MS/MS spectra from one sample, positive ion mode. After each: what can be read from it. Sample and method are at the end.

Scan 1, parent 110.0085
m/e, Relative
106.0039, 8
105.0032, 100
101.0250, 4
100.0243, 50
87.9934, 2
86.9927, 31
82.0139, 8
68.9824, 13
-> Reads as magnesium adduct ion (MgC3H4NO2+). (p = 0.96). RT = 14 s

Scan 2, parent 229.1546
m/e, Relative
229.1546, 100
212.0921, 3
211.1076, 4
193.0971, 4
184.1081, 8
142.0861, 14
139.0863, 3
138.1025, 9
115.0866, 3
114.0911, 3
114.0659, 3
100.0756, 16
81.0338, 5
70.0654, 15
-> Best ion formula, uncertain: C11H21N2O3+. (p = 0.55). RT = 23 s.
Peak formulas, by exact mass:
- 70.0654 C4H8N+
- 81.0338 C5H5O+
- 100.0756 C5H10NO+
- 114.0911 C6H12NO+
- 115.0866 C5H11N2O+
- 139.0863 C7H11N2O+ (C4H10O2 lost)
- 142.0861 C7H12NO2+ (C4H9NO lost)
- 229.1546 C11H21N2O3+ (precursor)

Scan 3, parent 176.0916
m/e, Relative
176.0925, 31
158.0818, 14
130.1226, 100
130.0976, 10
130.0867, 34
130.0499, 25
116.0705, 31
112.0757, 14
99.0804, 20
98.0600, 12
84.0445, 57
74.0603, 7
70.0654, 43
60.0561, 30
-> Ion C7H14NO4+, likely [M+H]+ of C7H13NO4; structure open. Class: Carboxylic acids and derivatives. (p = 0.94). RT = 23 s.
Peak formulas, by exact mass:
- 70.0654 C4H8N+
- 74.0603 C3H8NO+
- 84.0445 C4H6NO+ (C3H8O3 lost)
- 98.0600 C5H8NO+ (C2H6O3 lost)
- 99.0804 C6H11O+ (CH3NO3 lost)
- 112.0757 C6H10NO+ (CH2O2 + H2O lost)
- 116.0705 C5H10NO2+ (C2H4O2 lost)
- 130.0499 C5H8NO3+ (C2H6O lost)
- 130.0867 C6H12NO2+ (CH2O2 lost)
- 158.0818 C7H12NO3+ (H2O lost)
- 176.0925 C7H14NO4+ (precursor)

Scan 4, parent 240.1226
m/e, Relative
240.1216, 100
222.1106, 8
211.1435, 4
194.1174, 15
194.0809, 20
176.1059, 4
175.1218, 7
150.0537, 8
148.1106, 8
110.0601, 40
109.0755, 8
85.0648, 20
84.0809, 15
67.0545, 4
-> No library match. Tentative formulas, best first: C12H18NO4+ (55% of fragment height). Top candidate: [M+H]+ of C12H17NO4. Assuming C12H18NO4+: fragments: 194.1174 C11H16NO2+, 194.0809 C10H12NO3+, 110.0601 C6H8NO+, 85.0648 C5H9O+, 84.0809 C5H10N+, 67.0545 C5H7+. Neutral losses: CH2O2 to 194.1174, C2H6O to 194.0809. RT = 24 s

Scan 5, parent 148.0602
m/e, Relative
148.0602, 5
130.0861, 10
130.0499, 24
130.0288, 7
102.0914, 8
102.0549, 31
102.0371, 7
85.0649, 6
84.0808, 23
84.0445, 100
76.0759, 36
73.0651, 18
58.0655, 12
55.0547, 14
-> Likely glutamic acid, NC(CCC(=O)O)C(=O)O (C5H9NO4, [M+H]+). (p = 0.80). RT = 18 s.
Peak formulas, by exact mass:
- 55.0547 C4H7+ (CH3NO4 lost)
- 58.0655 C3H8N+ (C2H2O4 lost)
- 73.0651 C4H9O+ (CHNO3 lost)
- 76.0759 C3H10NO+ (C2O3 lost)
- 84.0445 C4H6NO+ (CH2O2 + H2O lost)
- 102.0549 C4H8NO2+ (CH2O2 lost)
- 130.0499 C5H8NO3+ (H2O lost)
- 148.0602 C5H10NO4+ (precursor)
Structure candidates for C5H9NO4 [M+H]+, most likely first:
- glutamic acid, NC(CCC(=O)O)C(=O)O: 80%
- 5,5-dihydroxypyrrolidine-2-carboxylic acid, O=C(O)C1CCC(O)(O)N1: 4%
- something else: 16%

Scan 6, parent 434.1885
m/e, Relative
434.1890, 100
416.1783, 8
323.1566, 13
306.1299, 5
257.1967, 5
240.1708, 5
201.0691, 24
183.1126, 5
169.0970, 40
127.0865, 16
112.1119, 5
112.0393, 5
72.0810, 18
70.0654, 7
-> Ion C17H32N5O4S2+, likely [M+H]+ of C17H31N5O4S2; structure open. Class: Carboxylic acids and derivatives. (p = 0.87). RT = 25 s.
Peak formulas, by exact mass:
- 70.0654 C4H8N+
- 72.0810 C4H10N+
- 112.0393 C5H6NO2+
- 112.1119 C7H14N+
- 127.0865 C6H11N2O+
- 169.0970 C8H13N2O2+
- 183.1126 C9H15N2O2+
- 240.1708 C12H22N3O2+
- 257.1967 C12H25N4O2+
- 306.1299 C12H24N3O2S2+
- 323.1566 C12H27N4O2S2+
- 416.1783 C17H30N5O3S2+ (H2O lost)
- 434.1890 C17H32N5O4S2+ (precursor)

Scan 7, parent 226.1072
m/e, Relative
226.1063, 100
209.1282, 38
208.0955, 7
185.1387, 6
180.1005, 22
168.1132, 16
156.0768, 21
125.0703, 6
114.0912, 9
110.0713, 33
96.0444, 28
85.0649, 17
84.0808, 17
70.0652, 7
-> Ion C11H16NO4+, likely [M+H]+ of C11H15NO4; structure open. RT = 22 s

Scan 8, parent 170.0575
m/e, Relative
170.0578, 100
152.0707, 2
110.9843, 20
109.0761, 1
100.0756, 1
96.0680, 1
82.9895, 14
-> [M+K]+ of C6H13NO2; probably Beta-alanine betaine, C[N+](C)(C)CCC(=O)[O-] or a near isomer. Class: Organonitrogen compounds. Another ion of the same compound would help confirm this. (p = 0.72). RT = 16 s.
Peak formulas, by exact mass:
- 82.9895 C2H4KO+ (C4H9NO lost)
- 100.0756 C5H10NO+ (CH3KO lost)
- 110.9843 C3H4KO2+ (C3H9N lost)
- 170.0578 C6H13KNO2+ (precursor)

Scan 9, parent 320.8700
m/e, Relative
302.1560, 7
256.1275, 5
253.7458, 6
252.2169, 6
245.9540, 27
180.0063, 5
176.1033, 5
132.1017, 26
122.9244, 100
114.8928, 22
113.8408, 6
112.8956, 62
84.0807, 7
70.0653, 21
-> Reads as inorganic or metal-containing ion. (p = 0.80). RT = 16 s

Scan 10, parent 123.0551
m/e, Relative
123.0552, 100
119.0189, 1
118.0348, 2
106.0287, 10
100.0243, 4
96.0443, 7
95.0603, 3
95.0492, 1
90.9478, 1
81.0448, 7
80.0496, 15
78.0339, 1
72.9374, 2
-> Likely Nicotinamide, NC(=O)c1cccnc1 (C6H6N2O, [M+H]+). Class: Pyridines and derivatives. (p = 0.87). RT = 19 s.
Peak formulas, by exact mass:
- 78.0339 C5H4N+ (CH3NO lost)
- 80.0496 C5H6N+ (HNCO lost)
- 81.0448 C4H5N2+ (C2H2O lost)
- 95.0603 C5H7N2+ (CO lost)
- 96.0443 C5H6NO+ (HCN lost)
- 106.0287 C6H4NO+ (NH3 lost)
- 123.0552 C6H7N2O+ (precursor)
Structure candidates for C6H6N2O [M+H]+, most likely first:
- Nicotinamide, NC(=O)c1cccnc1: 87%
- something else: 13%

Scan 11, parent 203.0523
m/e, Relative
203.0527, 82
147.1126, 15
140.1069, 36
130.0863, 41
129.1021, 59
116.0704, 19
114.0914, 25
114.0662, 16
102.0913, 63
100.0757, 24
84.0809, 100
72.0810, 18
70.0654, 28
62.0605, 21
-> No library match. No formula scored well. RT = 19 s

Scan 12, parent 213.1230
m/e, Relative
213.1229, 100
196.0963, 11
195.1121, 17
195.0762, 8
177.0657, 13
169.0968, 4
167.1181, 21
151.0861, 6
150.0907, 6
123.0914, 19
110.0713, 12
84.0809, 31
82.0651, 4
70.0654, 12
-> Ion C10H17N2O3+, likely [M+H]+ of C10H16N2O3; structure open. Class: Carboxylic acids and derivatives. This scan alone may not settle the call. (p = 0.92). RT = 19 s.
Peak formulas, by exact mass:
- 70.0654 C4H8N+
- 82.0651 C5H8N+
- 84.0809 C5H10N+
- 123.0914 C7H11N2+ (C3H6O3 lost)
- 150.0907 C9H12NO+ (CH5NO2 lost)
- 151.0861 C8H11N2O+ (C2H6O2 lost)
- 167.1181 C9H15N2O+ (CH2O2 lost)
- 169.0968 C8H13N2O2+ (C2H4O lost)
- 195.1121 C10H15N2O2+ (H2O lost)
- 196.0963 C10H14NO3+ (NH3 lost)
- 213.1229 C10H17N2O3+ (precursor)
Structure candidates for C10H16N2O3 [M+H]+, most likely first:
- Pro-Pro, O=C(O)C1CCCN1C(=O)C1CCCN1: 43%
- 2-cyclopropyl-2-(pyrrolidine-2-carbonylamino)acetic acid, O=C(NC(C(=O)O)C1CC1)C1CCCN1: 3%
- something else: 54%

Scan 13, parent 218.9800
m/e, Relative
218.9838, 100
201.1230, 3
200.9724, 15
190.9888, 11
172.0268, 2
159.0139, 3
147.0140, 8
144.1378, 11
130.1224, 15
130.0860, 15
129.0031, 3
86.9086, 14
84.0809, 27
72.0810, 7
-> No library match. No formula scored well. RT = 15 s

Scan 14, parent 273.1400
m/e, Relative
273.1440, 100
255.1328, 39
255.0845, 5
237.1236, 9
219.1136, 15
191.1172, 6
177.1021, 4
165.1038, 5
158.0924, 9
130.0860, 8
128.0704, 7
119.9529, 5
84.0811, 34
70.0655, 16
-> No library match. No formula scored well. Low-mass fragments fit 130.0860 C6H12NO2+, 84.0811 C5H10N+, 70.0655 C4H8N+. Possible markers: 84.0811 (lysine or pipecolate immonium), 70.0655 (proline immonium). RT = 25 s

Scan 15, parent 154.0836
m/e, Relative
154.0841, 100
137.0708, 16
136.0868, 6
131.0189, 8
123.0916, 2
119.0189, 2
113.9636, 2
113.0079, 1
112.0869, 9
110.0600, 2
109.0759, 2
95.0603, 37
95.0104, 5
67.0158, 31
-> Composition C6H13NNaO2+; not identified further. This scan alone may not settle the call. RT = 17 s

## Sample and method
Source: Homo sapiens
Acquired on: Q Exactive
Preparation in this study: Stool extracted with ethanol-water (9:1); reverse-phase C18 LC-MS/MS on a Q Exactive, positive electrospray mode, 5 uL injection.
Time: visit 1
Material: stool
Treatment: baseline (normal sleep)
Method: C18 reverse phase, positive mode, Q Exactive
Extract: ethanol-water (9:1)
Dataset: ONR Primary - Stool
Keywords: metabolomics, GNPS, Humans, Sleep
Repository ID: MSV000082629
